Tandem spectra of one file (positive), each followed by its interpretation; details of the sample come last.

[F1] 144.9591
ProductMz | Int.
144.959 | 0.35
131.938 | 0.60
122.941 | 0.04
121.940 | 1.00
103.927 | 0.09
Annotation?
Likely inorganic or metal-containing ion. (p = 0.80). Retention time: 8.5 min.

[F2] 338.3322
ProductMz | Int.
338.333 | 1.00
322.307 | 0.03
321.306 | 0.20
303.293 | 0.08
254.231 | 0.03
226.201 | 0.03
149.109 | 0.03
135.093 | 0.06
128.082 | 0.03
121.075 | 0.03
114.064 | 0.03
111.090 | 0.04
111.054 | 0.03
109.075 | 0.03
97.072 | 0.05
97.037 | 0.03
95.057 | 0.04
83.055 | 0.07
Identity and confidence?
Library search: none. Formula: undetermined. Mass differences fit H2O + NH3 to 303.293. Retention time: 8.2 min.

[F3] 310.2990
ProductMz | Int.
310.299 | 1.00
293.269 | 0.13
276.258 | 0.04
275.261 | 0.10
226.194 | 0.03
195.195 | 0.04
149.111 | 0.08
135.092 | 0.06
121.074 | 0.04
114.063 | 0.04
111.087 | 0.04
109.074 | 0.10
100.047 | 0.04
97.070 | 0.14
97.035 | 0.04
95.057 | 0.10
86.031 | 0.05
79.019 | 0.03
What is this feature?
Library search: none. Formula: undetermined. Mass differences fit H2O + NH3 to 275.261. Retention time: 7.7 min.

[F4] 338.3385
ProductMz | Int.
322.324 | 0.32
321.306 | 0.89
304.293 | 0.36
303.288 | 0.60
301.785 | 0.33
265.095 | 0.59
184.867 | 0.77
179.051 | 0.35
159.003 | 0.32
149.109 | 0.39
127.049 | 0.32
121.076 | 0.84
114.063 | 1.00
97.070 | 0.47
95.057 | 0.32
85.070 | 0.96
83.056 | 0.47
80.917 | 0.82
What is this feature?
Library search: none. Formula: undetermined. Retention time: 8.1 min.

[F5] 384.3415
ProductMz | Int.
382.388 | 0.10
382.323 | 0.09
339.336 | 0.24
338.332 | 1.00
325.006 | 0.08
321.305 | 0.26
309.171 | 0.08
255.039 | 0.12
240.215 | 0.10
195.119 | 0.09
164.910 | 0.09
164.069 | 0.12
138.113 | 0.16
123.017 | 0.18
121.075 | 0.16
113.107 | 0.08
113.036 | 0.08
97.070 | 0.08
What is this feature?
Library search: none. Formula: undetermined. Retention time: 7.6 min.

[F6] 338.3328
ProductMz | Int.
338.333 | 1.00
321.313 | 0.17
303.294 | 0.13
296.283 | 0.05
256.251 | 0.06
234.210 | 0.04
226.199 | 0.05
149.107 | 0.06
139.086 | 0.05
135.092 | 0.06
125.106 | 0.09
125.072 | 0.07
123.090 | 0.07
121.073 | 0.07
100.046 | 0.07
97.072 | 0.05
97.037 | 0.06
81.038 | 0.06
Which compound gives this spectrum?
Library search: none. Formula: undetermined. Mass differences fit H2O + NH3 to 303.294, C3H6 to 296.283. Retention time: 8.2 min.

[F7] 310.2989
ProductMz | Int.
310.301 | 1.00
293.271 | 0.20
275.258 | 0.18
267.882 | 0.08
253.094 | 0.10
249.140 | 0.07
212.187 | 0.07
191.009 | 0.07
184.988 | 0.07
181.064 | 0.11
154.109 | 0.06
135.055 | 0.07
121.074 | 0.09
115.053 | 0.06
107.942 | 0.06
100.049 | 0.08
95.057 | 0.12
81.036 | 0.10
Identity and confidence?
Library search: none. Formula: undetermined. Mass differences fit NH3 to 293.271. Retention time: 7.7 min.

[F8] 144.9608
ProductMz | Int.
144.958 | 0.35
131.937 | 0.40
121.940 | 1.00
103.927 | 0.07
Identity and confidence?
Likely inorganic or metal-containing ion. (p = 0.80). Retention time: 7.9 min.

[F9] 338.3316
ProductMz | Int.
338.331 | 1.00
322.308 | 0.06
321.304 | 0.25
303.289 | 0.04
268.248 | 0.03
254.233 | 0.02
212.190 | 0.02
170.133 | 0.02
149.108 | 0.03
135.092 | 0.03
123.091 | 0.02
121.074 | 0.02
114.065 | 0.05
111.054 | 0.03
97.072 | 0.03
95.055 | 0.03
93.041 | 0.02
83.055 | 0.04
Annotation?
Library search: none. Formula: undetermined. Mass differences fit NH3 to 321.304. Retention time: 8.2 min.

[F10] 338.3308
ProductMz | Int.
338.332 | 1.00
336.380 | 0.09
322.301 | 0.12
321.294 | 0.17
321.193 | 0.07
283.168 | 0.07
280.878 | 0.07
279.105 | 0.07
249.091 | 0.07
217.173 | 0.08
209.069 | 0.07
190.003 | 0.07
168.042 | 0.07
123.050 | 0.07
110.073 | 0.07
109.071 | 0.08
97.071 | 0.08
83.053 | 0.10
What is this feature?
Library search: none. Formula: undetermined. Retention time: 7.6 min.

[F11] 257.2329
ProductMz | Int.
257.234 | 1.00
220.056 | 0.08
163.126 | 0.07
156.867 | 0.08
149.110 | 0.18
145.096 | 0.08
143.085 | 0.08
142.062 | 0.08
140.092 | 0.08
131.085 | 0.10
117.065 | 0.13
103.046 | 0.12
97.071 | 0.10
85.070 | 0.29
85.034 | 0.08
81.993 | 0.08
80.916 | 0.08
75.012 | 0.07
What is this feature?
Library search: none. Formula: undetermined. Retention time: 7.4 min.

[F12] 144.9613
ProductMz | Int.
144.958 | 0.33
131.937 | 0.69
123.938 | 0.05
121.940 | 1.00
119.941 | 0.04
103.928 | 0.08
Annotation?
Likely inorganic or metal-containing ion. (p = 0.80). Retention time: 7.9 min.

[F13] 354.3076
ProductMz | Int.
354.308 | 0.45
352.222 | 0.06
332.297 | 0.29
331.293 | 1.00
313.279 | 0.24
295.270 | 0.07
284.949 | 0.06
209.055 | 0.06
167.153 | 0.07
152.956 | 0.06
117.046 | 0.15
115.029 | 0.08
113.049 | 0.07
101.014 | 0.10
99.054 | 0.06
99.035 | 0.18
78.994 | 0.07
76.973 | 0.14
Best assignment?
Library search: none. Formula: undetermined. Retention time: 8.0 min.

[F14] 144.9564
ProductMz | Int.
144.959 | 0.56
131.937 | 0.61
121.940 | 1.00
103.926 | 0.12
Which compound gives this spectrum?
Likely inorganic or metal-containing ion. (p = 0.80). Retention time: 8.3 min.

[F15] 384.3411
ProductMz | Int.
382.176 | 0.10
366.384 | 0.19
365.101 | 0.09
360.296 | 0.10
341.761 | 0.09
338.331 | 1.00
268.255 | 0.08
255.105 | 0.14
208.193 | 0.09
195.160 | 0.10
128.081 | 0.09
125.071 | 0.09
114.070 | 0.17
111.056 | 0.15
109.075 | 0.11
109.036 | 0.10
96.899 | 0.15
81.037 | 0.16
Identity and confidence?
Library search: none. Formula: undetermined. Retention time: 7.6 min.

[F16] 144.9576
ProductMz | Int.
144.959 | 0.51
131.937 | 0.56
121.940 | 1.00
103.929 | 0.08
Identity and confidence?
Likely inorganic or metal-containing ion. (p = 0.80). Retention time: 8.5 min.

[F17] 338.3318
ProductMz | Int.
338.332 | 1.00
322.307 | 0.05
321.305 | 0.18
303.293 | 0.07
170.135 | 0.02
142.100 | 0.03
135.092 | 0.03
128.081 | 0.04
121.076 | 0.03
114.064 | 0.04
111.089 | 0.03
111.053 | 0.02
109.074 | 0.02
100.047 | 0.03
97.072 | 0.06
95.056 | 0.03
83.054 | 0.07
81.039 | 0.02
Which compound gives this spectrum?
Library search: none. Formula: undetermined. Mass differences fit H2O + NH3 to 303.293. Retention time: 8.2 min.

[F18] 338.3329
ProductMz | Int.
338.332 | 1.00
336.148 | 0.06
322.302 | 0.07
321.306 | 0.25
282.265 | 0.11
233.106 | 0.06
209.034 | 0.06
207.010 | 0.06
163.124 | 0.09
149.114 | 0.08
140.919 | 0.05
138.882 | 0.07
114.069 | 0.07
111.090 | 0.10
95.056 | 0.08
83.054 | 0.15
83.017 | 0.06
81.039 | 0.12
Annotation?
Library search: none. Formula: undetermined. Mass differences fit NH3 to 321.306. Retention time: 7.6 min.

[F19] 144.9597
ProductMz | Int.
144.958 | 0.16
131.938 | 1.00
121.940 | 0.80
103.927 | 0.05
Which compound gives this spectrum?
Likely inorganic or metal-containing ion. (p = 0.80). Retention time: 7.7 min.

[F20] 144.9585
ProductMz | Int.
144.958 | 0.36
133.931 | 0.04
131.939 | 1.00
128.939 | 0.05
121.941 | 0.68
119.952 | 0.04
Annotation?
Likely inorganic or metal-containing ion. (p = 0.80). Retention time: 7.8 min.

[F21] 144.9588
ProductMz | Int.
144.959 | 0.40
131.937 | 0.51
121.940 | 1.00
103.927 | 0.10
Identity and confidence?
Likely inorganic or metal-containing ion. (p = 0.80). Retention time: 8.5 min.

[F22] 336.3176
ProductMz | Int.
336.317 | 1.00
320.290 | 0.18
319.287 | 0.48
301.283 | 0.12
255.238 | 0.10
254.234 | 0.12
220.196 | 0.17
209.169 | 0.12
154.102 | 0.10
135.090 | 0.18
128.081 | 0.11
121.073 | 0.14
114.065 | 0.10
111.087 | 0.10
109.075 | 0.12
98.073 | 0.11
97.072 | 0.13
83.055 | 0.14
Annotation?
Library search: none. Formula: undetermined. Retention time: 7.8 min.

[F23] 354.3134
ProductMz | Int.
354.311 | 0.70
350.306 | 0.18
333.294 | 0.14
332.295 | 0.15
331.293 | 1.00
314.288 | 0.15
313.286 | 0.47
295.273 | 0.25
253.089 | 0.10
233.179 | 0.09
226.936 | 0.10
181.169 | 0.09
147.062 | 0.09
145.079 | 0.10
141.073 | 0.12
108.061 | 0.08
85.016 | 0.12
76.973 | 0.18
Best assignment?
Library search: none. Formula: undetermined. Retention time: 8.1 min.

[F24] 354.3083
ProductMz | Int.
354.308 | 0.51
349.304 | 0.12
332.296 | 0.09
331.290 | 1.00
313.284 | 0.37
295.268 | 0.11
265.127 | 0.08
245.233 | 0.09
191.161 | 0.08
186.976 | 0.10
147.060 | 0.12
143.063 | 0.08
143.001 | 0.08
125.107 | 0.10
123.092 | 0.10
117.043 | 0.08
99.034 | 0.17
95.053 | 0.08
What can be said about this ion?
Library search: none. Formula: undetermined. Retention time: 7.7 min.

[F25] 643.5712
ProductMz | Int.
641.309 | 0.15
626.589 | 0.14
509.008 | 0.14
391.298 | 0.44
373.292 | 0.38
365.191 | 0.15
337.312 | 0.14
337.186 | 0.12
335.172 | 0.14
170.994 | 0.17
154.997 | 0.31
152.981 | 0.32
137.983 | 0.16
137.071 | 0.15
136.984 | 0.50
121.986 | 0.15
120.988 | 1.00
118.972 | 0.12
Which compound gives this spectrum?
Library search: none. Formula: undetermined. Retention time: 8.5 min.

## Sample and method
MS platform: maXis
Run type: blank
Project: 20200205 FecalKit LCMS Evaluation
Tags: fecal, swabs
